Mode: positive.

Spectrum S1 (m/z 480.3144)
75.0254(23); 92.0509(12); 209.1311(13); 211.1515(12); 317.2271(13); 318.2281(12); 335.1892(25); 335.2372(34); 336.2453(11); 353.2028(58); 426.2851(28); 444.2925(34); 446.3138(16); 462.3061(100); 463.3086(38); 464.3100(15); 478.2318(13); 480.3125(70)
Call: [M+H]+ of C27H45NO4S; a weak lead is CSCCNC(=O)CCC(C)C1CCC2C3C(=O)CC4CC(O)CCC4(C)C3CC(O)C12C or something close to it. Likely class: Steroids and steroid derivatives. Observed at 5.5 min.
Assigned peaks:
480.3125: C27H46NO4S+ precursor
462.3061: C27H44NO3S+ (loss of H2O)
444.2925: C27H42NO2S+ (loss of 2 H2O)
426.2851: C27H40NOS+ (loss of 3 H2O)
335.2372: C24H31O+
318.2281: C20H32NS+
317.2271: C24H29+
209.1311: C16H17+
92.0509: C6H6N+
75.0254: C3H7S+
Candidates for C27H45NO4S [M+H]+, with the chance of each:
CSCCNC(=O)CCC(C)C1CCC2C3C(=O)CC4CC(O)CCC4(C)C3CC(O)C12C 0.42
something else 0.58

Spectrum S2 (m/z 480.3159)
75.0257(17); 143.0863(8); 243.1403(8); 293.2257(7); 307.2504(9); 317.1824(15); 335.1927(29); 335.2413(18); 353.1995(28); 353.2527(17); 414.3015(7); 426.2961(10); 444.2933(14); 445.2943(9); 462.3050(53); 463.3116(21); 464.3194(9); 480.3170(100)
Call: Tentative composition C27H46NO4S+. A better scan would help confirm this. Observed at 5.5 min.
Assigned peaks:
480.3170: C27H46NO4S+ precursor
462.3050: C27H44NO3S+ (loss of H2O)
444.2933: C27H42NO2S+ (loss of 2 H2O)
307.2504: C20H35S+
143.0863: C11H11+
75.0257: C3H7S+
Candidates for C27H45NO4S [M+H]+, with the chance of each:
CSCCNC(=O)CCC(C)C1CCC2C3C(=O)CC4CC(O)CCC4(C)C3CC(O)C12C 0.10
something else 0.90

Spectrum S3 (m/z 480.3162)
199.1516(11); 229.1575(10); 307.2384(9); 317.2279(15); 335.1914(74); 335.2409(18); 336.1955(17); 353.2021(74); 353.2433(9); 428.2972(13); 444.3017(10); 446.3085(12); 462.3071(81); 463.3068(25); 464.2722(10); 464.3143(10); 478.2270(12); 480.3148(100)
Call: [M+H]+ of C27H45NO4S; a weak lead is CSCCNC(=O)CCC(C)C1CCC2C3C(=O)CC4CC(O)CCC4(C)C3CC(O)C12C or something close to it. Likely class: Steroids and steroid derivatives. Observed at 5.5 min.
Assigned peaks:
480.3148: C27H46NO4S+ precursor
462.3071: C27H44NO3S+ (loss of H2O)
229.1575: C16H21O+
199.1516: C12H23S+
Candidates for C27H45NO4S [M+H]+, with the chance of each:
CSCCNC(=O)CCC(C)C1CCC2C3C(=O)CC4CC(O)CCC4(C)C3CC(O)C12C 0.42
something else 0.58

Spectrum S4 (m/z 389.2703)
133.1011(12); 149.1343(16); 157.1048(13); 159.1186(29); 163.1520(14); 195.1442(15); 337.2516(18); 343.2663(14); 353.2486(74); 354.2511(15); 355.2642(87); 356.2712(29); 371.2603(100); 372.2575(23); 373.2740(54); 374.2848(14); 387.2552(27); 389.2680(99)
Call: Composition C24H37O4+; not identified further. Observed at 5.5 min.

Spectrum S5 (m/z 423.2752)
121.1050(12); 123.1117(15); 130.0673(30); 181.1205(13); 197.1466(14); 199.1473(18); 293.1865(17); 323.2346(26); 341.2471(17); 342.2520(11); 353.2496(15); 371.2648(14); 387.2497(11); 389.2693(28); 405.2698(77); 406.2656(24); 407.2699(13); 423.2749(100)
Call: Composition C24H39O6+; not identified further. A better scan would help confirm this. Observed at 5.5 min.

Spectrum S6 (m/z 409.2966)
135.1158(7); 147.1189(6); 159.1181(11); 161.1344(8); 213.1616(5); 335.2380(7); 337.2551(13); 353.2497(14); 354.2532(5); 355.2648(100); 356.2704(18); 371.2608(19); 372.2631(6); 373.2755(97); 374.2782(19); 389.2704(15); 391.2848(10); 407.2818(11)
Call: Likely Muricholic acid, CC(CCC(=O)O)C1CCC2C3C(O)C(O)C4CC(O)CCC4(C)C3CCC12C or a close isomer (C24H40O5, [M+H]+). Likely class: Steroids and steroid derivatives. Observed at 5.5 min.
Assigned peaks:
391.2848: C24H39O4+ (loss of H2O)
373.2755: C24H37O3+ (loss of 2 H2O)
355.2648: C24H35O2+ (loss of 3 H2O)
337.2551: C24H33O+ (loss of H8O4)
161.1344: C12H17+
159.1181: C12H15+
147.1189: C11H15+
135.1158: C10H15+
Candidates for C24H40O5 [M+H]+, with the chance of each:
Muricholic acid, CC(CCC(=O)O)C1CCC2C3C(O)C(O)C4CC(O)CCC4(C)C3CCC12C 0.18
3alpha,11beta,12beta-Trihydroxy-5beta-cholan-24-oic Acid, CC(CCC(=O)O)C1CCC2C3CCC4CC(O)CCC4(C)C3C(O)C(O)C12C 0.04
3beta,5alpha,6beta-Trihydroxycholan-24-oic Acid, CC(CCC(=O)O)C1CCC2C3CC(O)C4(O)CC(O)CCC4(C)C3CCC12C 0.03
something else 0.75

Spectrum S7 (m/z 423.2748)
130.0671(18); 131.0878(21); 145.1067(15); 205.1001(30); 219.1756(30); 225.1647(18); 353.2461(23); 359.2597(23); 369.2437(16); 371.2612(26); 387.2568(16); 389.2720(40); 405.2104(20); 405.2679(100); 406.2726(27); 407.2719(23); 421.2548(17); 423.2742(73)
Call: Tentative composition C24H39O6+. Observed at 5.6 min.
Assigned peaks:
423.2742: C24H39O6+ precursor
405.2679: C24H37O5+ (loss of H2O)
387.2568: C24H35O4+ (loss of 2 H2O)
369.2437: C24H33O3+ (loss of 3 H2O)
359.2597: C23H35O3+ (loss of CH2O2 + H2O)
225.1647: C17H21+
219.1756: C15H23O+
205.1001: C16H13+
131.0878: C10H11+
Candidates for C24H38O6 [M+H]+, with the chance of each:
COC(=O)CCC(=O)C1CCC2C3C(O)CC4CC(O)CCC4(C)C3CC(O)C12C 0.14
something else 0.86

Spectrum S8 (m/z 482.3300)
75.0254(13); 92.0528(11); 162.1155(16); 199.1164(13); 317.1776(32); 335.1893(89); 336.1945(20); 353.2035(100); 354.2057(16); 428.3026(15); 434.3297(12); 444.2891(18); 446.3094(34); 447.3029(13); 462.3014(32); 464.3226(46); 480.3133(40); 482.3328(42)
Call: Likely formula C27H47NO4S ([M+H]+, ion C27H48NO4S+). A better scan would help confirm this. Observed at 5.6 min.
Assigned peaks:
482.3328: C27H48NO4S+ precursor
464.3226: C27H46NO3S+ (loss of H2O)
446.3094: C27H44NO2S+ (loss of 2 H2O)
434.3297: C26H44NO4+ (loss of CH4S)
428.3026: C27H42NOS+ (loss of 3 H2O)
317.1776: C16H29O4S+
199.1164: C11H19OS+
92.0528: C3H10NS+
75.0254: C3H7S+
Candidates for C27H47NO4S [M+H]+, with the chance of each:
CSCCNC(=O)CCC(C)C1CCC2C3C(O)CC4CC(O)CCC4(C)C3CC(O)C12C 0.30
CSCCNC(=O)CCC(C)C1CCC2C3C(O)C(O)C4CC(O)CCC4(C)C3CCC12C 0.09
something else 0.61

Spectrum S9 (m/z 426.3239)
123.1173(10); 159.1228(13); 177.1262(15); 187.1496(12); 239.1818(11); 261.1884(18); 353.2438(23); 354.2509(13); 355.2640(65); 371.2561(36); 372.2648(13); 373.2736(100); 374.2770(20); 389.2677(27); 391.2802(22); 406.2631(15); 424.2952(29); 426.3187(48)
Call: [M+NH4]+ of C24H40O5; a weak lead is cholic acid, CC(CCC(=O)O)C1CCC2C3C(O)CC4CC(O)CCC4(C)C3CC(O)C12C or something close to it. Observed at 5.6 min.

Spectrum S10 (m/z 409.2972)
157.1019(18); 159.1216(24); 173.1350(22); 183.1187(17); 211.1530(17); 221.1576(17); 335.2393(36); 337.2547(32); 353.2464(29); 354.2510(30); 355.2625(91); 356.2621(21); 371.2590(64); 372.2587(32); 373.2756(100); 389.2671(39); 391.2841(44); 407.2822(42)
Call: Likely Muricholic acid, CC(CCC(=O)O)C1CCC2C3C(O)C(O)C4CC(O)CCC4(C)C3CCC12C or a close isomer (C24H40O5, [M+H]+). Observed at 5.6 min.

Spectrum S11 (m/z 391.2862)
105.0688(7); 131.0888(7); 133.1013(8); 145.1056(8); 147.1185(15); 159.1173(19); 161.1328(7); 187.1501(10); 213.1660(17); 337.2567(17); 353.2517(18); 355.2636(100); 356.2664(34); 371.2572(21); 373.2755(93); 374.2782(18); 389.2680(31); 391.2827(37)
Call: [M+H-H2O]+ of C24H40O5; a weak lead is cholic acid, CC(CCC(=O)O)C1CCC2C3C(O)CC4CC(O)CCC4(C)C3CC(O)C12C or something close to it. Likely class: Steroids and steroid derivatives. Observed at 5.7 min.
Assigned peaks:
391.2827: C24H39O4+ precursor
373.2755: C24H37O3+ (loss of H2O)
355.2636: C24H35O2+ (loss of 2 H2O)
337.2567: C24H33O+ (loss of 3 H2O)
213.1660: C16H21+
187.1501: C14H19+
161.1328: C12H17+
159.1173: C12H15+
147.1185: C11H15+
133.1013: C10H13+
105.0688: C8H9+
Candidates, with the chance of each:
3beta-Hydroxy-11-oxo-5beta-cholan-24-oic Acid, CC(CCC(=O)O)C1CCC2C3CCC4CC(O)CCC4(C)C3C(=O)CC12C as [M+H]+ 0.06
cholic acid, CC(CCC(=O)O)C1CCC2C3C(O)CC4CC(O)CCC4(C)C3CC(O)C12C as [M+H-H2O]+ 0.04
3a,7k-chenodeoxy-cholic-acid, CC(CCC(=O)O)C1CCC2C3C(=O)CC4CC(O)CCC4(C)C3CCC12C as [M+H]+ 0.04
something else 0.86

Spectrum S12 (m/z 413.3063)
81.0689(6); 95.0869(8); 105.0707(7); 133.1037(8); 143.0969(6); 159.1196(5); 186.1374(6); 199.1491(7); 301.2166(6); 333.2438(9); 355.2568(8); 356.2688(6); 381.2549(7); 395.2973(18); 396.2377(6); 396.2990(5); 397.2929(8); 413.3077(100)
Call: Tentative composition C27H41O3+. Observed at 5.7 min.

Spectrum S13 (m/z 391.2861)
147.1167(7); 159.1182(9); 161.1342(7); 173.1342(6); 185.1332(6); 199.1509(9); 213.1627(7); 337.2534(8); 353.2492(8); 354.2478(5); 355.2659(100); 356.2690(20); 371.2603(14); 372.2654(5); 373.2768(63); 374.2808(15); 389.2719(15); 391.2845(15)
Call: [M+H-H2O]+ of C24H40O5; a weak lead is cholic acid, CC(CCC(=O)O)C1CCC2C3C(O)CC4CC(O)CCC4(C)C3CC(O)C12C or something close to it. Likely class: Steroids and steroid derivatives. Observed at 5.7 min.
Assigned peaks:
391.2845: C24H39O4+ precursor
373.2768: C24H37O3+ (loss of H2O)
355.2659: C24H35O2+ (loss of 2 H2O)
337.2534: C24H33O+ (loss of 3 H2O)
213.1627: C16H21+
199.1509: C15H19+
185.1332: C14H17+
173.1342: C13H17+
161.1342: C12H17+
159.1182: C12H15+
147.1167: C11H15+
Candidates, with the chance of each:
3beta-Hydroxy-11-oxo-5beta-cholan-24-oic Acid, CC(CCC(=O)O)C1CCC2C3CCC4CC(O)CCC4(C)C3C(=O)CC12C as [M+H]+ 0.06
cholic acid, CC(CCC(=O)O)C1CCC2C3C(O)CC4CC(O)CCC4(C)C3CC(O)C12C as [M+H-H2O]+ 0.04
3a,7k-chenodeoxy-cholic-acid, CC(CCC(=O)O)C1CCC2C3C(=O)CC4CC(O)CCC4(C)C3CCC12C as [M+H]+ 0.04
something else 0.86

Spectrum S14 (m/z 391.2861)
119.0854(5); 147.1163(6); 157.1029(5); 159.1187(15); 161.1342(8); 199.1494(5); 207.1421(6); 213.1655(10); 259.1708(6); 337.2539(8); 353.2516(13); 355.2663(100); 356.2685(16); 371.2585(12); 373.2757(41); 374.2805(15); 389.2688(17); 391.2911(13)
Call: [M+H-H2O]+ of C24H40O5; a weak lead is cholic acid, CC(CCC(=O)O)C1CCC2C3C(O)CC4CC(O)CCC4(C)C3CC(O)C12C or something close to it. Likely class: Steroids and steroid derivatives. Observed at 5.7 min.
Assigned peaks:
373.2757: C24H37O3+ (loss of H2O)
355.2663: C24H35O2+ (loss of 2 H2O)
337.2539: C24H33O+ (loss of 3 H2O)
259.1708: C17H23O2+
213.1655: C16H21+
199.1494: C15H19+
161.1342: C12H17+
159.1187: C12H15+
157.1029: C12H13+
147.1163: C11H15+
119.0854: C9H11+
Candidates, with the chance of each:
3beta-Hydroxy-11-oxo-5beta-cholan-24-oic Acid, CC(CCC(=O)O)C1CCC2C3CCC4CC(O)CCC4(C)C3C(=O)CC12C as [M+H]+ 0.06
cholic acid, CC(CCC(=O)O)C1CCC2C3C(O)CC4CC(O)CCC4(C)C3CC(O)C12C as [M+H-H2O]+ 0.04
3a,7k-chenodeoxy-cholic-acid, CC(CCC(=O)O)C1CCC2C3C(=O)CC4CC(O)CCC4(C)C3CCC12C as [M+H]+ 0.04
something else 0.86

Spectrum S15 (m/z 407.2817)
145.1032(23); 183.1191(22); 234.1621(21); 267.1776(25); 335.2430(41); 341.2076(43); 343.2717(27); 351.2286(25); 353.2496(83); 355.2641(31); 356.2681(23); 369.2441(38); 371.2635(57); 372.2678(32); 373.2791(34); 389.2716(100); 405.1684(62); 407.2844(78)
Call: Tentative composition C24H39O5+. Observed at 5.7 min.

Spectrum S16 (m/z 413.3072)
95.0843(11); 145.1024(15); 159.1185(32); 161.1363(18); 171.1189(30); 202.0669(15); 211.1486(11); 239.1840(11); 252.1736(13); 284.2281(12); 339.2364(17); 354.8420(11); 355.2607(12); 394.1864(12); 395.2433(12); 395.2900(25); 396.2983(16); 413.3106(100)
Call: Tentative composition C27H41O3+. A better scan would help confirm this. Observed at 5.7 min.

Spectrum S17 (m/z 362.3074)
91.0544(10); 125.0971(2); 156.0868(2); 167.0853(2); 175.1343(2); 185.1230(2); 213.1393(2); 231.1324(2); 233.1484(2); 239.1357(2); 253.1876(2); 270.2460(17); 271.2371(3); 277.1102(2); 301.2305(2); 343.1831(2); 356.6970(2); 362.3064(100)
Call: Tentative composition C23H40NO2+. A better scan would help confirm this. Observed at 5.7 min.
Assigned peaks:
362.3064: C23H40NO2+ precursor
270.2460: C16H32NO2+ (loss of C7H8)
167.0853: C13H11+
125.0971: C8H13O+
91.0544: C7H7+

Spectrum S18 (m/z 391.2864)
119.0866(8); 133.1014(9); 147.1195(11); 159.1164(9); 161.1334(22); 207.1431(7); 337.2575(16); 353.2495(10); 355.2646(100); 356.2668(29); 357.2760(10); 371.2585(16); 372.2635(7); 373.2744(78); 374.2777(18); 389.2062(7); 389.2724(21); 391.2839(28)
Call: [M+H-H2O]+ of C24H40O5; a weak lead is cholic acid, CC(CCC(=O)O)C1CCC2C3C(O)CC4CC(O)CCC4(C)C3CC(O)C12C or something close to it. Likely class: Steroids and steroid derivatives. Observed at 5.7 min.
Assigned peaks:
391.2839: C24H39O4+ precursor
373.2744: C24H37O3+ (loss of H2O)
355.2646: C24H35O2+ (loss of 2 H2O)
337.2575: C24H33O+ (loss of 3 H2O)
161.1334: C12H17+
159.1164: C12H15+
133.1014: C10H13+
119.0866: C9H11+
Candidates, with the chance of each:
3beta-Hydroxy-11-oxo-5beta-cholan-24-oic Acid, CC(CCC(=O)O)C1CCC2C3CCC4CC(O)CCC4(C)C3C(=O)CC12C as [M+H]+ 0.06
cholic acid, CC(CCC(=O)O)C1CCC2C3C(O)CC4CC(O)CCC4(C)C3CC(O)C12C as [M+H-H2O]+ 0.04
3a,7k-chenodeoxy-cholic-acid, CC(CCC(=O)O)C1CCC2C3C(=O)CC4CC(O)CCC4(C)C3CCC12C as [M+H]+ 0.04
something else 0.86

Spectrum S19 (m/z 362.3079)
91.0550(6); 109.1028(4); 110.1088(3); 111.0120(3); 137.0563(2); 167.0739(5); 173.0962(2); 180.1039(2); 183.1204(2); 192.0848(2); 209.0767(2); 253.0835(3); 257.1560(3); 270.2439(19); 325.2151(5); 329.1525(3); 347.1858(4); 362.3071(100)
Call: Tentative composition C23H40NO2+. Observed at 5.7 min.

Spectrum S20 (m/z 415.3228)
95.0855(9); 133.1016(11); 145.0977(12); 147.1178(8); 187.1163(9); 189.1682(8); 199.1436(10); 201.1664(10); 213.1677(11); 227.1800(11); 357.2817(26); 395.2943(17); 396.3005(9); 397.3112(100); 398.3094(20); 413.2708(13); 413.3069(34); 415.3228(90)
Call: Tentative composition C27H43O3+. Observed at 5.7 min.
Assigned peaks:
415.3228: C27H43O3+ precursor
397.3112: C27H41O2+ (loss of H2O)
357.2817: C24H37O2+ (loss of C3H6O)
227.1800: C17H23+
201.1664: C15H21+
147.1178: C11H15+
133.1016: C10H13+
95.0855: C7H11+

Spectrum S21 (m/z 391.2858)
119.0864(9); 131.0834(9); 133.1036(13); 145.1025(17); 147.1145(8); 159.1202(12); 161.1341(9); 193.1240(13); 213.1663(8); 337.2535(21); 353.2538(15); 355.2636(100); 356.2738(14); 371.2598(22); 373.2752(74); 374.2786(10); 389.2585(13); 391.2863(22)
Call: [M+H-H2O]+ of C24H40O5; a weak lead is cholic acid, CC(CCC(=O)O)C1CCC2C3C(O)CC4CC(O)CCC4(C)C3CC(O)C12C or something close to it. Likely class: Steroids and steroid derivatives. Observed at 5.8 min.
Assigned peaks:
391.2863: C24H39O4+ precursor
373.2752: C24H37O3+ (loss of H2O)
355.2636: C24H35O2+ (loss of 2 H2O)
337.2535: C24H33O+ (loss of 3 H2O)
213.1663: C16H21+
193.1240: C12H17O2+
161.1341: C12H17+
145.1025: C11H13+
133.1036: C10H13+
119.0864: C9H11+
Candidates, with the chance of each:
3beta-Hydroxy-11-oxo-5beta-cholan-24-oic Acid, CC(CCC(=O)O)C1CCC2C3CCC4CC(O)CCC4(C)C3C(=O)CC12C as [M+H]+ 0.06
cholic acid, CC(CCC(=O)O)C1CCC2C3C(O)CC4CC(O)CCC4(C)C3CC(O)C12C as [M+H-H2O]+ 0.04
3a,7k-chenodeoxy-cholic-acid, CC(CCC(=O)O)C1CCC2C3C(=O)CC4CC(O)CCC4(C)C3CCC12C as [M+H]+ 0.04
something else 0.86

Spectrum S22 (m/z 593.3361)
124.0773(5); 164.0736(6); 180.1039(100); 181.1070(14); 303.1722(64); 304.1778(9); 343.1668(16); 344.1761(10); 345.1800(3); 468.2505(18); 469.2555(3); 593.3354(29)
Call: [M+H]+ of C33H44N4O6; best candidate, uncertain: Urobilinogen, CCC1=C(C)C(Cc2[nH]c(Cc3[nH]c(CC4NC(=O)C(C)=C4CC)c(C)c3CCC(=O)O)c(CCC(=O)O)c2C)NC1=O. Likely class: Tetrapyrroles and derivatives. Observed at 5.8 min.
Assigned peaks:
593.3354: C33H45N4O6+ precursor
344.1761: C22H22N3O+
303.1722: C17H23N2O3+
180.1039: C10H14NO2+
124.0773: C7H10NO+
Candidates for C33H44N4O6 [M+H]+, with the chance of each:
Urobilinogen, CCC1=C(C)C(Cc2[nH]c(Cc3[nH]c(CC4NC(=O)C(C)=C4CC)c(C)c3CCC(=O)O)c(CCC(=O)O)c2C)NC1=O 0.69
CCC1=C(C)C(Cc2[nH]c(Cc3[nH]c(CC4NC(=O)C(CC)=C4C)c(C)c3CCC(=O)O)c(CCC(=O)O)c2C)NC1=O 0.06
something else 0.25

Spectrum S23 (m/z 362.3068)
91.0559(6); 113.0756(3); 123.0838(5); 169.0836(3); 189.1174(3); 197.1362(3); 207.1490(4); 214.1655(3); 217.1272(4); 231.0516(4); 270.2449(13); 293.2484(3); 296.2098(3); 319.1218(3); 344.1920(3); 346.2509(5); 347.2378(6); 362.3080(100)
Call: Tentative composition C23H40NO2+. A better scan would help confirm this. Observed at 5.8 min.

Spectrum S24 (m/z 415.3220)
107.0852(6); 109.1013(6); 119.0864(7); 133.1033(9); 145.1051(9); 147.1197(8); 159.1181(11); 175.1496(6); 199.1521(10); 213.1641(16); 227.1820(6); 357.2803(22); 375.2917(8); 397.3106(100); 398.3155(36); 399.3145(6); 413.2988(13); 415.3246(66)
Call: Likely trihydroxycholestanoic acid, CC(CCCC(C)C1CCC2C3C(O)CC4CC(O)CCC4(C)C3CC(O)C12C)C(=O)O or a close isomer (C27H46O5, [M+H-2H2O]+). Likely class: Steroids and steroid derivatives. Observed at 5.8 min.
Assigned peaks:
415.3246: C27H43O3+ precursor
397.3106: C27H41O2+ (loss of H2O)
375.2917: C24H39O3+ (loss of C3H4)
357.2803: C24H37O2+ (loss of C3H6O)
227.1820: C17H23+
213.1641: C16H21+
175.1496: C13H19+
159.1181: C12H15+
133.1033: C10H13+
119.0864: C9H11+
109.1013: C8H13+
107.0852: C8H11+
Candidates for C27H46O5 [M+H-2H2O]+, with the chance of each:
trihydroxycholestanoic acid, CC(CCCC(C)C1CCC2C3C(O)CC4CC(O)CCC4(C)C3CC(O)C12C)C(=O)O 0.21
CC(CCCC(C)C1CC(O)C2C3C(O)CC4CC(O)CCC4(C)C3CCC12C)C(=O)O 0.04
CCC1C(O)C2C(CC(O)C3(C)C(C(C)CC(C)C(=O)O)CCC23)C2(C)CCC(O)CC12 0.03
something else 0.72

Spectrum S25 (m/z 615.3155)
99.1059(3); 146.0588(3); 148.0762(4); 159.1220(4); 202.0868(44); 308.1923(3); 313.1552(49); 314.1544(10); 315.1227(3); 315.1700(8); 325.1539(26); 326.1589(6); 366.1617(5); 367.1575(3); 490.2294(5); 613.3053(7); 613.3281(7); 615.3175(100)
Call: [M+Na]+ of C33H44N4O6; best candidate, uncertain: Urobilinogen, CCC1=C(C)C(Cc2[nH]c(Cc3[nH]c(CC4NC(=O)C(C)=C4CC)c(C)c3CCC(=O)O)c(CCC(=O)O)c2C)NC1=O. Likely class: Tetrapyrroles and derivatives. Observed at 5.8 min.
Assigned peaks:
615.3175: C33H44N4NaO6+ precursor
148.0762: C9H10NO+
146.0588: C7H9NNaO+
Candidates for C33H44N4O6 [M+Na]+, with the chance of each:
Urobilinogen, CCC1=C(C)C(Cc2[nH]c(Cc3[nH]c(CC4NC(=O)C(C)=C4CC)c(C)c3CCC(=O)O)c(CCC(=O)O)c2C)NC1=O 0.52
CCC1=C(C)C(Cc2[nH]c(Cc3[nH]c(CC4NC(=O)C(CC)=C4C)c(C)c3CCC(=O)O)c(CCC(=O)O)c2C)NC1=O 0.16
something else 0.32

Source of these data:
Source: Mus musculus
Instrument: maXis
Sample metadata: treatment: high-fat diet; material: feces; extract: ethanol-water (9:1); health: obese, CD8KO; strain: C57Bl/6; time: 11 months; genotype: Cd8a knockout; antibiotics: none; method: reverse phase C18, ESI positive, maXis Impact HD
Dataset: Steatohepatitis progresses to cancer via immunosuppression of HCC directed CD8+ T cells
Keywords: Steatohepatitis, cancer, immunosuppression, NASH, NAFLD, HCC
